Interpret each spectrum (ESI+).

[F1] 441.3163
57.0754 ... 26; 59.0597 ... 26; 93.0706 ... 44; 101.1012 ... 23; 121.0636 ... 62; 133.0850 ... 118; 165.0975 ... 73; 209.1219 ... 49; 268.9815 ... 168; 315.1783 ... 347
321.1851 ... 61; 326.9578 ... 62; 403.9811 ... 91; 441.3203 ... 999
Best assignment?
By mass alone: 93.0706 C7H9+, 59.0597 C2H7N2+. No formula scored well. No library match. Retention 1.4 min.

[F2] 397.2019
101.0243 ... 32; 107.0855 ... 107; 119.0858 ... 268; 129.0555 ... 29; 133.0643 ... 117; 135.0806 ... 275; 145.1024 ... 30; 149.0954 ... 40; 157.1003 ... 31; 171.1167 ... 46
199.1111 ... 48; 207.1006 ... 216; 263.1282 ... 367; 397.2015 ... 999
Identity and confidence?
Tentative composition C24H29O5+. Retention 1.1 min.
Possible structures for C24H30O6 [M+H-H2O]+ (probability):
  0.10 Dimethyldibenzylidene sorbitol, Cc1ccc(C2OC3COC(c4ccc(C)c(C)c4)OC3C(C(O)CO)O2)cc1C
  0.03 Cc1cc(C)cc(C2OC3COC(c4cc(C)cc(C)c4)OC3C(C(O)CO)O2)c1
  0.87 not listed
Peak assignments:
  397.2015: C24H29O5+ precursor
  263.1282: C15H19O4+
  171.1167: C13H15+
  145.1024: C11H13+
  135.0806: C9H11O+
  129.0555: C6H9O3+
  119.0858: C9H11+
  107.0855: C8H11+
  101.0243: C4H5O3+

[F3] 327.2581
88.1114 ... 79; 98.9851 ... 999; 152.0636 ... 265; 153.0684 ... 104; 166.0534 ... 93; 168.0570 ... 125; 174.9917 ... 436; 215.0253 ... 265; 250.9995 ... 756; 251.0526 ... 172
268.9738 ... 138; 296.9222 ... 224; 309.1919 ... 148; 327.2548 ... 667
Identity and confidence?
No formula scored well. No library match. Retention 1.0 min.

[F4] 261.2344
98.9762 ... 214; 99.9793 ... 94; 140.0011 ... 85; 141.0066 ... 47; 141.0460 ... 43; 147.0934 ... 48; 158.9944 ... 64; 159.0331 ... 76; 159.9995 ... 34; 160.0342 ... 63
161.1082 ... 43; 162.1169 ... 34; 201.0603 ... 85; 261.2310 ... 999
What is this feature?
By mass alone: 161.1082 C10H13N2+. No formula scored well. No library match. Retention 0.9 min.

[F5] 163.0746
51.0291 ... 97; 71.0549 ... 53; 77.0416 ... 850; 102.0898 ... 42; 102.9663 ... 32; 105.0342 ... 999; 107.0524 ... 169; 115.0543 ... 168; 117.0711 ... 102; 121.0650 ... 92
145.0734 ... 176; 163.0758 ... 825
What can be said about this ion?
Tentative composition C10H11O2+. Possibly formed in the source. Retention 0.5 min.
Peak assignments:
  163.0758: C10H11O2+ precursor
  121.0650: C8H9O+
  117.0711: C9H9+
  115.0543: C9H7+
  105.0342: C7H5O+

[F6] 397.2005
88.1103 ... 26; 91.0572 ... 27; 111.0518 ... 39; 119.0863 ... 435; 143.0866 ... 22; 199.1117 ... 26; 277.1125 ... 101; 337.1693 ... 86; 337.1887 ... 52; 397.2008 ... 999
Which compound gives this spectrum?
Tentative composition C22H30NaO5+. Retention 0.6 min.
Peak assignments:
  397.2008: C22H30NaO5+ precursor
  143.0866: C11H11+
  119.0863: C9H11+

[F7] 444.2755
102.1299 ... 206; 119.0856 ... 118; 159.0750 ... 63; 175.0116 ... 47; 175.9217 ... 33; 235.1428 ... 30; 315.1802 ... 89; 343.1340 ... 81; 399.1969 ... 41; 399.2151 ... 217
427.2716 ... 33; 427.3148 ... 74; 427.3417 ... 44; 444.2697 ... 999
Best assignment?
By mass alone: 119.0856 C9H11+. No formula scored well. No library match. Retention 0.9 min.

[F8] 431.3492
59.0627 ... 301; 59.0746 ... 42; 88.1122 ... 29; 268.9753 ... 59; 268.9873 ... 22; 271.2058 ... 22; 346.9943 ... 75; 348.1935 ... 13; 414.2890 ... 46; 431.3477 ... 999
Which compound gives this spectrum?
Ion formula C23H47N2O5+; adduct and structure open. This ion alone may not settle the call. Retention 1.1 min.

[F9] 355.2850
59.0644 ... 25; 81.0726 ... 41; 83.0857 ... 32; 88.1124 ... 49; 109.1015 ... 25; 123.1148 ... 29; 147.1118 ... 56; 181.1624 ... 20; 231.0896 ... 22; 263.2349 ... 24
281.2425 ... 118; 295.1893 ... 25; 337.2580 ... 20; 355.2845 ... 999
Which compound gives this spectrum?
Tentative composition C21H39O4+. Retention 1.2 min.

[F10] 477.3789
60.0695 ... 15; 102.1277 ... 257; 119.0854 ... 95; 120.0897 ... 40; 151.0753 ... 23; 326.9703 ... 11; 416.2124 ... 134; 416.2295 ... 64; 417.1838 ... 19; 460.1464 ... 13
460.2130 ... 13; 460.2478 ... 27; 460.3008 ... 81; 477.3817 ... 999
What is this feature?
By mass alone: 119.0854 C9H11+, 102.1277 C6H16N+. No formula scored well. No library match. Retention 0.6 min.

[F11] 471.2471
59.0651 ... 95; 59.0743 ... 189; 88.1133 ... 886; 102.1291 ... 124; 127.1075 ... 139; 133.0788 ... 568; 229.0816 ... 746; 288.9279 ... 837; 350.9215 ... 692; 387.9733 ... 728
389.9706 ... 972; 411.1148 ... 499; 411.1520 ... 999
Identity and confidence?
By mass alone: 102.1291 C6H16N+, 88.1133 C5H14N+. No formula scored well. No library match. Retention 1.0 min.

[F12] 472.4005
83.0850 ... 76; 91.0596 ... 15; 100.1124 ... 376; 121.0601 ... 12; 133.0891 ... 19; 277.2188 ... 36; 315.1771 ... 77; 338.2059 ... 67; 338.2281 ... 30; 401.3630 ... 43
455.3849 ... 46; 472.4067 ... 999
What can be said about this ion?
Formula candidates: C27H54NO5+ (score 0.58, explains 50%). Assuming C27H54NO5+: assigned ions: 401.3630 C24H49O4+, 83.0850 C6H11+. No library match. Retention 1.2 min.

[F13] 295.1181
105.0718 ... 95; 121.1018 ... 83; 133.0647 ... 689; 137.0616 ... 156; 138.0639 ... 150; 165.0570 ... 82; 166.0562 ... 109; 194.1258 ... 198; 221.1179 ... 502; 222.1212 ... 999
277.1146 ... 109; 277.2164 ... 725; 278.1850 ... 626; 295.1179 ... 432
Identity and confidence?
Precursor loses C2H2O3 to 221.1179, C6H10O5 to 133.0647. By mass alone: 121.1018 C9H13+. No formula scored well. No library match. Retention 0.7 min.

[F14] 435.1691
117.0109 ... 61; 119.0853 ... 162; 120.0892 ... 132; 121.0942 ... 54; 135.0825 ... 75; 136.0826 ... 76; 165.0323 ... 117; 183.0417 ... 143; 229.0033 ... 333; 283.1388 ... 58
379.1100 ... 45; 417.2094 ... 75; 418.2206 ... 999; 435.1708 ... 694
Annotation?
Tentative composition C19H33O7P2+. Retention 0.5 min.

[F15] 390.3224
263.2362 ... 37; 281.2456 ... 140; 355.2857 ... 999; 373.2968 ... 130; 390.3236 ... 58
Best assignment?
C21H44NO5+; most likely C21H40O5 as [M+NH4]+. No structure assigned. Retention 1.2 min.
Peak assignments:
  390.3236: C21H44NO5+ precursor
  373.2968: C21H41O5+
  355.2857: C21H39O4+

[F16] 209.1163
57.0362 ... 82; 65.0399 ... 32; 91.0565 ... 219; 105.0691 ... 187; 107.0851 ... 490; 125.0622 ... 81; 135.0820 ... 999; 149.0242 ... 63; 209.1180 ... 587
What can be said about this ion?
By mass alone: 135.0820 C9H11O+. Formula candidates: C12H17O3+ (score 0.27, explains 41%). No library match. Retention 0.5 min.

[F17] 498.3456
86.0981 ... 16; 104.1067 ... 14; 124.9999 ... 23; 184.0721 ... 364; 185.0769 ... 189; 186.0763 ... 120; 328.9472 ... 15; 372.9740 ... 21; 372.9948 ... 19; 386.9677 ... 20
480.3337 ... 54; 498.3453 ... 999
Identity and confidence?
Tentative composition C24H51NO7P+. The selected precursor is its M+2 isotope peak. Retention 1.4 min.

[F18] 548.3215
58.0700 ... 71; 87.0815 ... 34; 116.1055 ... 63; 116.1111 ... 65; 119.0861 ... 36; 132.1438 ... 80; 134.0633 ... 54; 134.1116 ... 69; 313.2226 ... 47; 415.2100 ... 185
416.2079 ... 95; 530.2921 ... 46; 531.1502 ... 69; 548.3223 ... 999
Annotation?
By mass alone: 119.0861 C9H11+, 87.0815 C5H11O+. No formula scored well. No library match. Retention 0.6 min.

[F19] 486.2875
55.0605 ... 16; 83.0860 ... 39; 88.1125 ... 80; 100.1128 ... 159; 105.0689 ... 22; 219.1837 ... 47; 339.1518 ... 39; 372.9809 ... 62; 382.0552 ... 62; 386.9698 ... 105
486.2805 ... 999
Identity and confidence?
By mass alone: 100.1128 C6H14N+, 88.1125 C5H14N+, 83.0860 C6H11+. No formula scored well. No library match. Retention 0.5 min.

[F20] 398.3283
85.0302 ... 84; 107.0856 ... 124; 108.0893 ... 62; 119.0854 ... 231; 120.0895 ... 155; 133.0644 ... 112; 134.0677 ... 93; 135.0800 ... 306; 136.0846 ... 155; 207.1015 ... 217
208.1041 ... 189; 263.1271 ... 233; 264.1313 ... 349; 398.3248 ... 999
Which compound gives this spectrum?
By mass alone: 119.0854 C9H11+, 107.0856 C8H11+. No formula scored well. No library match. Retention 1.2 min.

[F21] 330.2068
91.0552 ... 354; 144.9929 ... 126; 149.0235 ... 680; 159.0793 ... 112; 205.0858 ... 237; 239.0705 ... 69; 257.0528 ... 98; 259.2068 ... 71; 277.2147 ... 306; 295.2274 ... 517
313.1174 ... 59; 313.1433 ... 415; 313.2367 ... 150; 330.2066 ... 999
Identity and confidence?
By mass alone: 91.0552 C7H7+. Possible markers: 91.0552 (benzyl or tropylium). No formula scored well. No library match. Retention 0.5 min.

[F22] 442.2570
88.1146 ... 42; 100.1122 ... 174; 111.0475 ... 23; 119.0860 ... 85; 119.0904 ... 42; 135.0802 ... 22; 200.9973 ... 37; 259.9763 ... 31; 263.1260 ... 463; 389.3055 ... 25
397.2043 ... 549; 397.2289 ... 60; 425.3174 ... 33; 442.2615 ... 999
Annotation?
By mass alone: 119.0860 C9H11+, 100.1122 C6H14N+. No formula scored well. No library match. Retention 0.9 min.

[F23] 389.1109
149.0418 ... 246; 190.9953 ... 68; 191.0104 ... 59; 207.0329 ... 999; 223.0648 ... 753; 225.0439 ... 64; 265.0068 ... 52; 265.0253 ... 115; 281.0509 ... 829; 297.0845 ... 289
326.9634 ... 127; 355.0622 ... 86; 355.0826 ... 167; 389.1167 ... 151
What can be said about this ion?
Likely siloxane background ion. Retention 1.3 min.

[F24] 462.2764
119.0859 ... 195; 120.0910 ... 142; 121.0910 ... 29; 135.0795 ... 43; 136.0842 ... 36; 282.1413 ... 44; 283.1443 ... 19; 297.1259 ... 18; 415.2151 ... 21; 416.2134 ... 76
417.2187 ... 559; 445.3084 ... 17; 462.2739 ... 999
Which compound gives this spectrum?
Precursor loses C2H7N to 417.2187. By mass alone: 119.0859 C9H11+. Formula candidates: C28H36N3O3+ (score 0.29, explains 79%). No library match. Retention 0.6 min.

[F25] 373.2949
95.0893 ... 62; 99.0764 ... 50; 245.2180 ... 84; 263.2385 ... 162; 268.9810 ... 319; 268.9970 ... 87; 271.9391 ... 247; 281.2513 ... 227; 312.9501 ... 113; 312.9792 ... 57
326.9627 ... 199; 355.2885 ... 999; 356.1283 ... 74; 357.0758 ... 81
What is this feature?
A weak lead: MG 18:1;O, C21H40O5, [M+H]+. This scan alone may not settle the call. Retention 1.2 min.
Peak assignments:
  355.2885: C21H39O4+
  263.2385: C18H31O+

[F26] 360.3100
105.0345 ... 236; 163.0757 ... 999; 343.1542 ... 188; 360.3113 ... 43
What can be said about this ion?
Formula candidates: C20H42NO4+ (score 0.46, explains 80%). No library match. Retention 0.9 min.

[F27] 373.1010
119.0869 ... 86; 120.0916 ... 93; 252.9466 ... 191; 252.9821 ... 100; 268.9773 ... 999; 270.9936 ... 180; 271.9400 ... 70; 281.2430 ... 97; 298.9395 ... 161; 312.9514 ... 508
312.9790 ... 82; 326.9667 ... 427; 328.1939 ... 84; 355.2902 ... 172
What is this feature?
Likely metal adduct ion. Retention 1.5 min.

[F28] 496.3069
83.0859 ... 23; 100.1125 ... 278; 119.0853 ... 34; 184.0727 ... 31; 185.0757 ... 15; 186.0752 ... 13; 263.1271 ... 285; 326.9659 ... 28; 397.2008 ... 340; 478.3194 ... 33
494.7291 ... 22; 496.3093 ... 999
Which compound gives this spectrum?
By mass alone: 100.1125 C6H14N+, 83.0859 C6H11+. No formula scored well. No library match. Retention 1.1 min.

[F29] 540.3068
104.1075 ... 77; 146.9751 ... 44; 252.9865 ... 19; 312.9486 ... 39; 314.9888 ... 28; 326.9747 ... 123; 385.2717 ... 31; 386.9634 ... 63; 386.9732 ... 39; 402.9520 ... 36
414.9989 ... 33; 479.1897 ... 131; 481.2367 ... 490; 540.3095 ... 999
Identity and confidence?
C26H48NNaO7P+; most likely C26H48NO7P as [M+Na]+. No structure assigned. This scan alone may not settle the call. Retention 1.1 min.
Peak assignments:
  540.3095: C26H48NNaO7P+ precursor
  481.2367: C23H39NaO7P+
  104.1075: C5H14NO+

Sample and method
Sample: run type: pooled QC
Project: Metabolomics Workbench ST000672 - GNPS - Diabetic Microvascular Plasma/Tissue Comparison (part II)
